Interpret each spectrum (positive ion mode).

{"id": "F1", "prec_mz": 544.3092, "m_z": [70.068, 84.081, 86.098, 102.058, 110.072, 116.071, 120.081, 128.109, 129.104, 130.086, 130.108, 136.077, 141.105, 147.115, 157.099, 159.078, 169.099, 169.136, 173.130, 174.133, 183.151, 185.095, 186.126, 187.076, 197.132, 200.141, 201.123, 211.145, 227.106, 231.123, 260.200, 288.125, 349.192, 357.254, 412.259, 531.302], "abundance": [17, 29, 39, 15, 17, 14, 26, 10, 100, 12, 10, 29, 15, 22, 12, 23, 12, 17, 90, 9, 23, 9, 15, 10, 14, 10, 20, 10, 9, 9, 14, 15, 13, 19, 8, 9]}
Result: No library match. No confident formula. By mass alone: 116.071 C5H10NO2+, 86.098 C5H12N+, 84.081 C5H10N+. tR 3.7 min.

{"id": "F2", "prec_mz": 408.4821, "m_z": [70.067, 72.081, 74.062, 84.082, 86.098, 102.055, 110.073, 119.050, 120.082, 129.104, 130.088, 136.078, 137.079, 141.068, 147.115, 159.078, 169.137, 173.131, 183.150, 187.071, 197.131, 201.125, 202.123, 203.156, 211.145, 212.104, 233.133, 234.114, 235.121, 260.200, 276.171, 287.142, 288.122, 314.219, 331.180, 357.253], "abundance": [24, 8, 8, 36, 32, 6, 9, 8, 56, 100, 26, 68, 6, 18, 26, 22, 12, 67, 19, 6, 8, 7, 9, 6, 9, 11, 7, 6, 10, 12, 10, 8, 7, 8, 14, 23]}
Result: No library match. No confident formula. By mass alone: 102.055 C4H8NO2+, 84.082 C5H10N+, 74.062 C3H8NO+, 72.081 C4H10N+. tR 3.7 min.

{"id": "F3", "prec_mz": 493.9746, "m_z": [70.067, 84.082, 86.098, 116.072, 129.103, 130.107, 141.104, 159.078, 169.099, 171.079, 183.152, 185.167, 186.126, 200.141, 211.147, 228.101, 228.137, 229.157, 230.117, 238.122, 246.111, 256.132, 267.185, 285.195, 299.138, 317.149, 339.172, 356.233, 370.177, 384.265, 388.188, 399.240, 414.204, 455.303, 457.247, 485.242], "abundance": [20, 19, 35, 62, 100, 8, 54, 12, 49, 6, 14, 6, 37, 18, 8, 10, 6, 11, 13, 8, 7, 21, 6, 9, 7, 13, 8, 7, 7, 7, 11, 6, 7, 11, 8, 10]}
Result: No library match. No confident formula. By mass alone: 129.103 C6H13N2O+, 116.072 C5H10NO2+, 86.098 C5H12N+, 84.082 C5H10N+. tR 3.7 min.

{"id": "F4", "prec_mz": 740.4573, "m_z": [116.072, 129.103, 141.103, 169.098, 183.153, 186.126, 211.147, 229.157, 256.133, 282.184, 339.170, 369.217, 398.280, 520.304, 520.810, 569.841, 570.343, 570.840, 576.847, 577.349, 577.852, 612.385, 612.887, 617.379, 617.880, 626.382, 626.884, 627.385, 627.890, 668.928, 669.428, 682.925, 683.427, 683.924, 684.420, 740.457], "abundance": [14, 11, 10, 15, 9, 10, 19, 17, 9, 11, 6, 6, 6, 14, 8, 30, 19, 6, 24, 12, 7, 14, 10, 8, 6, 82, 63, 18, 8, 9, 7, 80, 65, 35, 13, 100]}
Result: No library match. No confident formula. By mass alone: 141.103 C7H13N2O+, 116.072 C5H10NO2+. tR 3.7 min.

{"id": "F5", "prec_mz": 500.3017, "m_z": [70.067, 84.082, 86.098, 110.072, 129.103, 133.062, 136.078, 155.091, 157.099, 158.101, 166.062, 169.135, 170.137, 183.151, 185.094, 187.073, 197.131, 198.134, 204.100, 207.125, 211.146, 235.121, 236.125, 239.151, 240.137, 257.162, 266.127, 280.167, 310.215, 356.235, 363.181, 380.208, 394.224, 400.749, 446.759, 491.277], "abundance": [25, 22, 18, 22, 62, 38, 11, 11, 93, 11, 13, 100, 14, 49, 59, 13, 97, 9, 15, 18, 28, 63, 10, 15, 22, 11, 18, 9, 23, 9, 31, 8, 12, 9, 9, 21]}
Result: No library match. No confident formula. By mass alone: 86.098 C5H12N+, 84.082 C5H10N+. tR 3.6 min.

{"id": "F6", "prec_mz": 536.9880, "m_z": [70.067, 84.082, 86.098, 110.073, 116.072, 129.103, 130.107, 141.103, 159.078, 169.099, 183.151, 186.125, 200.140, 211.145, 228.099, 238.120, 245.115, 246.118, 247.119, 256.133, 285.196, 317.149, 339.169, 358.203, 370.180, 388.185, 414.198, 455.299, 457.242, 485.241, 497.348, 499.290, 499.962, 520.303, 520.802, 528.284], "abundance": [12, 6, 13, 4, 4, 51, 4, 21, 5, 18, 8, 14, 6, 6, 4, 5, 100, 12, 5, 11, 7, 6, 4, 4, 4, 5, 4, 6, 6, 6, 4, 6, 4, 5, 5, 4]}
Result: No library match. No confident formula. By mass alone: 141.103 C7H13N2O+, 129.103 C6H13N2O+, 86.098 C5H12N+, 84.082 C5H10N+. tR 3.6 min.

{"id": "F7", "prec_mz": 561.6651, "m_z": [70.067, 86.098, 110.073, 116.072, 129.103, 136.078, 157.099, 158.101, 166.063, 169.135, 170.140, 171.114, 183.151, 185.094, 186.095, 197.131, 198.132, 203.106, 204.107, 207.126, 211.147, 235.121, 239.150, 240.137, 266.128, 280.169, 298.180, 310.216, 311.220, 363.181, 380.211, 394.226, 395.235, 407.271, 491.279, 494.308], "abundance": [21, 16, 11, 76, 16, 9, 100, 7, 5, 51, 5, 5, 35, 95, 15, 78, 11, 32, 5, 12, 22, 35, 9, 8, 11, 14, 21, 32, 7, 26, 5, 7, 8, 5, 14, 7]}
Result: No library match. No confident formula. By mass alone: 129.103 C6H13N2O+, 86.098 C5H12N+. tR 3.7 min.

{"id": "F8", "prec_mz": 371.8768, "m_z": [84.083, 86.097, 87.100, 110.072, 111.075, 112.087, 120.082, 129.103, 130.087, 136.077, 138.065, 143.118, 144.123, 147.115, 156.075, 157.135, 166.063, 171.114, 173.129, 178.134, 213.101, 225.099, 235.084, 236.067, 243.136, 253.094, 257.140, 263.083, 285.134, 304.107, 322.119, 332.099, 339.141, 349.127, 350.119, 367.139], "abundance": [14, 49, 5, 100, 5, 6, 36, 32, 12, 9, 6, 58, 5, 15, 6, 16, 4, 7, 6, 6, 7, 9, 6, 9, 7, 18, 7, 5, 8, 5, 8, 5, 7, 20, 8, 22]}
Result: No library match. No confident formula. By mass alone: 157.135 C8H17N2O+, 130.087 C6H12NO2+, 86.097 C5H12N+. tR 3.6 min.

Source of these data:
Source given for the study: food metagenome
Instrument: maXis
Material: Chuck_roast_raw
Dataset: Qemistree Food data set with inputs
Accession: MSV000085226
